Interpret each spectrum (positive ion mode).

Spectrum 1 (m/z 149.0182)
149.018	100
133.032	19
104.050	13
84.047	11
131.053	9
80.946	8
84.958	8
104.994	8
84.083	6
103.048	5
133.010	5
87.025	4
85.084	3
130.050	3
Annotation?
Not annotated. RT = 25 s

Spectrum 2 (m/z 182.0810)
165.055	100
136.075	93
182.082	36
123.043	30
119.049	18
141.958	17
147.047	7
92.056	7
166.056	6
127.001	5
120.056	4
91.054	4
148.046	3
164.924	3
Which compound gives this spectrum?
Likely Tyrosine, NC(Cc1ccc(O)cc1)C(=O)O (C9H11NO3, [M+H]+). Likely class: Carboxylic acids and derivatives. A better scan would help confirm this. Confidence 0.88. RT = 25 s.
Assigned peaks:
- 91.054 C7H7+ benzyl/tropylium
- 119.049 C8H7O+
- 136.075 C8H10NO+ tyrosine immonium
- 165.055 C9H9O3+
- 182.082 C9H12NO3+ (precursor)
Ranked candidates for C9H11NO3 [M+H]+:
- Tyrosine, NC(Cc1ccc(O)cc1)C(=O)O: 88%
- none of these: 12%

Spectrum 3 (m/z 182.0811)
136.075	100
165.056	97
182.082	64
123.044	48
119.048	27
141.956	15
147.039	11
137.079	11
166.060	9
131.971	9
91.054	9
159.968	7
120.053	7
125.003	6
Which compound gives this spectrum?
Likely Tyrosine, NC(Cc1ccc(O)cc1)C(=O)O (C9H11NO3, [M+H]+). A better scan would help confirm this. Confidence 0.88. RT = 25 s.
Assigned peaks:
- 91.054 C7H7+ benzyl/tropylium
- 119.048 C8H7O+
- 123.044 C7H7O2+
- 136.075 C8H10NO+ tyrosine immonium
- 182.082 C9H12NO3+ (precursor)
Ranked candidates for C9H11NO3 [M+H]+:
- Tyrosine, NC(Cc1ccc(O)cc1)C(=O)O: 88%
- none of these: 12%

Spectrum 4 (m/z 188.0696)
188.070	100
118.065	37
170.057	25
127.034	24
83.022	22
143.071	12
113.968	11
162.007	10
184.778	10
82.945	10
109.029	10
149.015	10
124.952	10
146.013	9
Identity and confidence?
Ion formula probably C11H10NO2+. A better scan would help confirm this. RT = 26 s

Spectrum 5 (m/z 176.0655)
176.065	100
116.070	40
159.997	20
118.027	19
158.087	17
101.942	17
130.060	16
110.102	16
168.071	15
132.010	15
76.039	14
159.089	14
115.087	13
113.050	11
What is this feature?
Mass differences fit CH2O2 to 130.060. Low-mass fragments fit 76.039 C2H6NO2+. RT = 27 s

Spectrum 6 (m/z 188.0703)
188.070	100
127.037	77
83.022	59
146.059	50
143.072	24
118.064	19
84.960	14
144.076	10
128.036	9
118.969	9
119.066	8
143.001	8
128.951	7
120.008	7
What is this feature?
Ion formula probably C11H10NO2+. RT = 27 s

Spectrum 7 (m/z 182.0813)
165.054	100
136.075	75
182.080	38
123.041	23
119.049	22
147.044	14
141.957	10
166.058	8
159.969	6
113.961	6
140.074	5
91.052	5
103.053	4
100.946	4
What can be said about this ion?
[M+H]+ of C9H11NO3: Tyrosine, NC(Cc1ccc(O)cc1)C(=O)O. Likely class: Carboxylic acids and derivatives. A better scan would help confirm this. Confidence 0.91. RT = 28 s.
Assigned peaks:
- 103.053 C8H7+
- 119.049 C8H7O+
- 136.075 C8H10NO+ tyrosine immonium
- 147.044 C9H7O2+
- 165.054 C9H9O3+
- 182.080 C9H12NO3+ (precursor)
Ranked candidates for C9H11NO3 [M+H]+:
- Tyrosine, NC(Cc1ccc(O)cc1)C(=O)O: 91%
- none of these: 9%

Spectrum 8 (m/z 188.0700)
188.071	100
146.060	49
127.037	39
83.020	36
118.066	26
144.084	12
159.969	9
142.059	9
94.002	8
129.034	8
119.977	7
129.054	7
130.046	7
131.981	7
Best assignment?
Ion formula probably C11H10NO2+. RT = 29 s

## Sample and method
Sample origin: Homo sapiens
MS platform: maXis 4G
Preparation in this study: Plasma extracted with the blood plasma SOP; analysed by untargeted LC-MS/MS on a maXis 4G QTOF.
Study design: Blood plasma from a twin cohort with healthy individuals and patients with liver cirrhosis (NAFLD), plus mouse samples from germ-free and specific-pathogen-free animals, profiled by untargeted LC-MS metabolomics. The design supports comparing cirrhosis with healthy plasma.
Clinical group: healthy
Material: blood plasma
Study: Nobel twin study blood plasma
